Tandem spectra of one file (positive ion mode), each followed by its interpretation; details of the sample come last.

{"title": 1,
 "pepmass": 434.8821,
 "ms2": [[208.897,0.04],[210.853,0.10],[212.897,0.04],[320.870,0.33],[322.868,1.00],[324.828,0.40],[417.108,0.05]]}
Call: Reads as inorganic or metal-containing ion. A better scan would help confirm this. It comes off at 7.1 min.

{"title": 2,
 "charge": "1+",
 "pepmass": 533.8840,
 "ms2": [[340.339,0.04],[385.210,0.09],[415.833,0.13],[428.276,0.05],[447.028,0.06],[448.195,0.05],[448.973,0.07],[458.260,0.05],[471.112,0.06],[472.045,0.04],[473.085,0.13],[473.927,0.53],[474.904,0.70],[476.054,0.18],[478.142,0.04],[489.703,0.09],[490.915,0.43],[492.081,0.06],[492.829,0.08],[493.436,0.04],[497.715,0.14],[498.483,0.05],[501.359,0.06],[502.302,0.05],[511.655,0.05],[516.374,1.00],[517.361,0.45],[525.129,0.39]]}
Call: Reads as inorganic or metal-containing ion. A better scan would help confirm this. It comes off at 7.6 min.

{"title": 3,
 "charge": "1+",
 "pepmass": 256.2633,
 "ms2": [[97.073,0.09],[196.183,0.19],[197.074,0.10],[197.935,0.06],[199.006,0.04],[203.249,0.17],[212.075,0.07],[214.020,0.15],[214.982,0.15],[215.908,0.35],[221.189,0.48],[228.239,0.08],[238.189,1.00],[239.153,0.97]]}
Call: Tentative composition C16H34NO+. Much of the strong signal is not assigned to this ion. It comes off at 8.5 min.

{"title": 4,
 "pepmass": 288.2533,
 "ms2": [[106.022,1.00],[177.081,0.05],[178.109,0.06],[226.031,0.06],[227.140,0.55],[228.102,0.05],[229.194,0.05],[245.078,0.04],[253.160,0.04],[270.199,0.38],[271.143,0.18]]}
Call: Tentative composition C16H34NO3+. Much of the strong signal is not assigned to this ion. It comes off at 8.5 min.

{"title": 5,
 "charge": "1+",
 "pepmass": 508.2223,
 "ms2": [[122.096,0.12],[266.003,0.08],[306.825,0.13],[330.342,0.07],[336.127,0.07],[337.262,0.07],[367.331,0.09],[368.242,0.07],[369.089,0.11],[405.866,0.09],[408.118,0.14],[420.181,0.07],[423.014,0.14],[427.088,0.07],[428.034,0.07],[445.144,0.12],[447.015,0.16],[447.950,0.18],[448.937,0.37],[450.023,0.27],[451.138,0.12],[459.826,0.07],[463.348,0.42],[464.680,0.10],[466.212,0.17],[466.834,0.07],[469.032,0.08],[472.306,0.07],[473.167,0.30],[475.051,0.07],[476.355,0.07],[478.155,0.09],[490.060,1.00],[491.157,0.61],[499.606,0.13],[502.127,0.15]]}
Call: Precursor loses C2H2O to 466.212. Low-mass fragments fit 122.096 C8H12N+. It comes off at 9.0 min.

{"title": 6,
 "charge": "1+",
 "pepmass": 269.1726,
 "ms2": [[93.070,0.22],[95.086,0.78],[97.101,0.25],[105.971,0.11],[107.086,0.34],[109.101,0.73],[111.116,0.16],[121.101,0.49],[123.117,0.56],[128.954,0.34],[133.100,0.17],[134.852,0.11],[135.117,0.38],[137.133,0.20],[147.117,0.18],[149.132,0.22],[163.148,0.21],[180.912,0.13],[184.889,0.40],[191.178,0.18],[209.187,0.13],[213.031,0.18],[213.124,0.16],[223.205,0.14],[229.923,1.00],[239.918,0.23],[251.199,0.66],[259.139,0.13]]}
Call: Low-mass fragments fit 149.132 C11H17+, 135.117 C10H15+, 111.116 C8H15+, 97.101 C7H13+. It comes off at 9.5 min.

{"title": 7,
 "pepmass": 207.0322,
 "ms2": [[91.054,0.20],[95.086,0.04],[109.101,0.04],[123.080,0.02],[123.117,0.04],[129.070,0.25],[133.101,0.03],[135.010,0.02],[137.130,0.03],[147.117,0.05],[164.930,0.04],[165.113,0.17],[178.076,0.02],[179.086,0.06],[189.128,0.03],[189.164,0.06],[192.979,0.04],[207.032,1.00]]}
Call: Low-mass fragments fit 91.054 C7H7+. It comes off at 9.5 min.

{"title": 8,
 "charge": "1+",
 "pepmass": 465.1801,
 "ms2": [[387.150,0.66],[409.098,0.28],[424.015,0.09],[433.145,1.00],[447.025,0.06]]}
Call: Ranked ion formulas (unconfirmed): C29H25N2O4+ (46% of fragment height). It comes off at 9.6 min.

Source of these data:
Sample origin: Homo sapiens
Acquired on: LTQ Orbitrap Velos
Sample: method: lipidomics LC-MS/MS, positive mode, C18 column, LTQ Orbitrap Velos; time: 7 h; strain: Calu-3; treatment: pandemic H1N1 influenza virus (Cal04); material: cultured lung cells, lipid extract; extract: MPLEx chloroform/methanol, organic phase (lipids)
Dataset: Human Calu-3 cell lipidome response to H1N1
Keywords: omics, lipidomics, H7N9
MassIVE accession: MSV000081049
